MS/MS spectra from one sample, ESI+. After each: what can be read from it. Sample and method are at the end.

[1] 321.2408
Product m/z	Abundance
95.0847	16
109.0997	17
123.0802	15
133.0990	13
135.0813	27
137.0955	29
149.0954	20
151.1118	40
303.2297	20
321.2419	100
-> Mass differences fit H2O to 303.2297. Small ions: 151.1118 C10H15O+, 123.0802 C8H11O+. It comes off at 6.2 min.

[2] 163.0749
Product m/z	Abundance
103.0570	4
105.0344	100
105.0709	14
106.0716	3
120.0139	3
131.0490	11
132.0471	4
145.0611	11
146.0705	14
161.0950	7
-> The ion is C10H11O2+. A better scan would help confirm this. (p = 0.96). It comes off at 6.2 min.
Ranked candidates for C10H10O2 [M+H]+: Allyl benzoate, C=CCOC(=O)c1ccccc1: 0.43 | Benzoylacetone, CC(=O)CC(=O)c1ccccc1: 0.16 | none of these: 0.41
Fragment ions: 131.0490: C9H7O+ (loss of CH4O) | 105.0709: C8H9+ (loss of C2H2O2) | 105.0344: C7H5O+ (loss of C3H6O)

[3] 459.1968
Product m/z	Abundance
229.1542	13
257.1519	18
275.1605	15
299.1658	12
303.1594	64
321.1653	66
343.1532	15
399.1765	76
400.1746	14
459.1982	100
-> Mass differences fit C2H4O2 to 399.1765. It comes off at 6.3 min.

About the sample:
Organism listed for the study: Coral
Mass spectrometer: Q Exactive
Study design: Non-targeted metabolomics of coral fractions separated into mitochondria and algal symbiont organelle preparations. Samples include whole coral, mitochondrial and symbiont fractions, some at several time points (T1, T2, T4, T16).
Dataset: Coral Organelles
